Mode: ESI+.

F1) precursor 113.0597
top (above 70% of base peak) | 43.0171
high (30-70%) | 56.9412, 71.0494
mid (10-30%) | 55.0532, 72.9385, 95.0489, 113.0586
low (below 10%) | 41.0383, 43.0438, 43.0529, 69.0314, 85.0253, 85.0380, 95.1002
C6H9O2+; most likely C6H8O2 as [M+H]+. No structure assigned. (p = 0.80). Retention 89 s.
Peak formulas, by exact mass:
- m/z 113.0586 C6H9O2+ precursor
- m/z 95.0489 C6H7O+ loss of H2O
- m/z 71.0494 C4H7O+ loss of C2H2O
- m/z 55.0532 C4H7+ loss of C2H2O2
- m/z 43.0171 C2H3O+ loss of C4H6O
- m/z 41.0383 C3H5+ loss of C3H4O2

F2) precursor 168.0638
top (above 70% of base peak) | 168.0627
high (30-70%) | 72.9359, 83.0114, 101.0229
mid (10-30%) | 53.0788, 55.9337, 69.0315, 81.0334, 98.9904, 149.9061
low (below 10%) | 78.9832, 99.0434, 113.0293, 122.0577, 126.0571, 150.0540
C6H11NNaO3+; most likely C6H11NO3 as [M+Na]+. No structure assigned. A better scan would help confirm this. (p = 0.73). Retention 82 s.
Structure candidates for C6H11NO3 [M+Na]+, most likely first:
- Methyl aminolevulinate, COC(=O)CCC(=O)CN (0.34)
- not listed (0.66)
Peak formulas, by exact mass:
- m/z 168.0627 C6H11NNaO3+ precursor
- m/z 122.0577 C5H9NNaO+ loss of CH2O2
- m/z 101.0229 C4H5O3+ loss of C2H6NNa
- m/z 99.0434 C5H7O2+ loss of CH4NNaO
- m/z 83.0114 C4H3O2+ loss of C2H8NNaO
- m/z 81.0334 C5H5O+ loss of CH6NNaO2
- m/z 69.0315 C2H6NaO+ loss of C4H5NO2

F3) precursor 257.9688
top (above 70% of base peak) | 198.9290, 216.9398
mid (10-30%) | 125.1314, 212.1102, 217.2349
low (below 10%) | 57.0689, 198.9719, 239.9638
By mass alone: 57.0689 C4H9+. Ranked ion formulas (unconfirmed): C6H5NNaO7S+ (55% of fragment height). Retention 18 s.

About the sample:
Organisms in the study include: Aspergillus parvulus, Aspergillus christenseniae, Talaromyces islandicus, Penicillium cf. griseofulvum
Mass spectrometer: 6545 Q-TOF LC/MS
Project: Production of fungal quinones - problems and prospects MS data
MassIVE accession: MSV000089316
